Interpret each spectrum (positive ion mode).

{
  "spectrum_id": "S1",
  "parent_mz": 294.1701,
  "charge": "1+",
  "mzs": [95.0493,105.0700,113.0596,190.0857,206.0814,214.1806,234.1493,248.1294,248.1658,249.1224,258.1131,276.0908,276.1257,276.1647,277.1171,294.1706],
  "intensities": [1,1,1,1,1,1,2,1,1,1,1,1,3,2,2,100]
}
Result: Best ion formula, uncertain: C16H24NO4+. A better scan would help confirm this. RT = 2.0 min

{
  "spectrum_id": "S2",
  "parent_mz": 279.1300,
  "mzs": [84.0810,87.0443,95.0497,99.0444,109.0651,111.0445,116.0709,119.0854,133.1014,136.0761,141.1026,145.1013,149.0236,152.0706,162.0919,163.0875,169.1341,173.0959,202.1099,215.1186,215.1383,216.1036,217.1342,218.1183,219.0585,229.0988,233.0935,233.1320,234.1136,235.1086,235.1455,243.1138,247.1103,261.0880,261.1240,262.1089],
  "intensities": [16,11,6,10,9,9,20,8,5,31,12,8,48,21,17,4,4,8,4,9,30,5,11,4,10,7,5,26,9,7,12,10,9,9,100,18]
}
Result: Fragments with one fitting formula: 152.0706 C8H10NO2+, 141.1026 C7H13N2O+, 136.0761 C8H10NO+, 119.0854 C9H11+, 116.0709 C5H10NO2+, 111.0445 C6H7O2+, 109.0651 C7H9O+, 99.0444 C5H7O2+, 87.0443 C4H7O2+, 84.0810 C5H10N+. Possible markers: 136.0761 (tyrosine immonium), 84.0810 (lysine or pipecolate immonium). RT = 2.0 min

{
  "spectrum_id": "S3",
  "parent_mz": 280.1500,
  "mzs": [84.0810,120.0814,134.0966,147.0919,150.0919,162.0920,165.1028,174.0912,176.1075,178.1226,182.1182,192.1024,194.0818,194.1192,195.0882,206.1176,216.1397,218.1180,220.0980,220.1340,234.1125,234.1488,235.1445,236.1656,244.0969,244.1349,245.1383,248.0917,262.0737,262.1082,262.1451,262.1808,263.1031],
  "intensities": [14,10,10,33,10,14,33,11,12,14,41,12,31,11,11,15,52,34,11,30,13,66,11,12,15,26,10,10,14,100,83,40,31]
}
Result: Fragments with one fitting formula: 165.1028 C9H13N2O+, 150.0919 C9H12NO+, 134.0966 C9H12N+, 120.0814 C8H10N+, 84.0810 C5H10N+. RT = 2.0 min

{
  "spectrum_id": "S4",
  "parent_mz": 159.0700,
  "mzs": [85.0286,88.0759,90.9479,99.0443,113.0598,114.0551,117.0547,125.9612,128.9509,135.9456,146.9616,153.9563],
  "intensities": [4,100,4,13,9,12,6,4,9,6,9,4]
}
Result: Likely inorganic or metal-containing ion. A better scan would help confirm this. Confidence 0.78. RT = 2.1 min

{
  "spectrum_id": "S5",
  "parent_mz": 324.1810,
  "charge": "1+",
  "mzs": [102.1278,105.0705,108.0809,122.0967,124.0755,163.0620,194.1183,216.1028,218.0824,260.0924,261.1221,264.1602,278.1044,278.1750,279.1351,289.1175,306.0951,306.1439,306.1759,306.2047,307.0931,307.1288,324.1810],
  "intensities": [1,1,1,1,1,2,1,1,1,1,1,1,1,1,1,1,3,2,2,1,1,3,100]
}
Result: Best ion formula, uncertain: C17H26NO5+. This ion alone may not settle the call. RT = 2.1 min

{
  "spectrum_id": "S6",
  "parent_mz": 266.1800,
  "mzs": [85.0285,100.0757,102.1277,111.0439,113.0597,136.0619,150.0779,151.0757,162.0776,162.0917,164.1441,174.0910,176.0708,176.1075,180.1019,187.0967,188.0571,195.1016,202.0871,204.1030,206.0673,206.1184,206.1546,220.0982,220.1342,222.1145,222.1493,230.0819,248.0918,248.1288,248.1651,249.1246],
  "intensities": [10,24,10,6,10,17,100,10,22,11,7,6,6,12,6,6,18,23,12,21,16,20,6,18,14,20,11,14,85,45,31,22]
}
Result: Fragments with one fitting formula: 102.1277 C6H16N+. RT = 2.0 min

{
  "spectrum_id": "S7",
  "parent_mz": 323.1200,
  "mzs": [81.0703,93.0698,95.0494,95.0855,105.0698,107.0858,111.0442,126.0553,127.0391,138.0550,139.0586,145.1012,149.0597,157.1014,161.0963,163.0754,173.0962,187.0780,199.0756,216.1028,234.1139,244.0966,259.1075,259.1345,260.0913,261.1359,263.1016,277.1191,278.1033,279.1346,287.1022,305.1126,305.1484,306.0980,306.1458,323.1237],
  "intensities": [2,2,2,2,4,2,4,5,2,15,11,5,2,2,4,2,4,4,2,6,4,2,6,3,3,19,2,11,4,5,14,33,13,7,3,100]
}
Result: Fragments with one fitting formula: 157.1014 C12H13+, 145.1012 C11H13+, 138.0550 C7H8NO2+, 127.0391 C6H7O3+, 126.0553 C6H8NO2+, 111.0442 C6H7O2+, 107.0858 C8H11+, 105.0698 C8H9+, 95.0855 C7H11+, 95.0494 C6H7O+, 93.0698 C7H9+, 81.0703 C6H9+. RT = 2.0 min

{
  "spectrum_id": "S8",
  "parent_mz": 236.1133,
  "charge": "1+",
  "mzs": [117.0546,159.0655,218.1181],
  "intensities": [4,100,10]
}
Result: [M+NH4]+ of C9H14O6, probably triacetin, CC(=O)OCC(COC(C)=O)OC(C)=O. Confidence 0.82. RT = 2.1 min.
Structure candidates for C9H14O6 [M+NH4]+, most likely first: triacetin, CC(=O)OCC(COC(C)=O)OC(C)=O, p=82% | 1,1-diacetyloxypropan-2-yl acetate, CC(=O)OC(C)C(OC(C)=O)OC(C)=O, p=4% | other, p=14%
Peak assignments: 159.0655 C7H11O4+ loss of C2H7NO2 | 117.0546 C5H9O3+ loss of C4H9NO3

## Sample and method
Source given for the study: environmental samples
Instrument: Q Exactive
This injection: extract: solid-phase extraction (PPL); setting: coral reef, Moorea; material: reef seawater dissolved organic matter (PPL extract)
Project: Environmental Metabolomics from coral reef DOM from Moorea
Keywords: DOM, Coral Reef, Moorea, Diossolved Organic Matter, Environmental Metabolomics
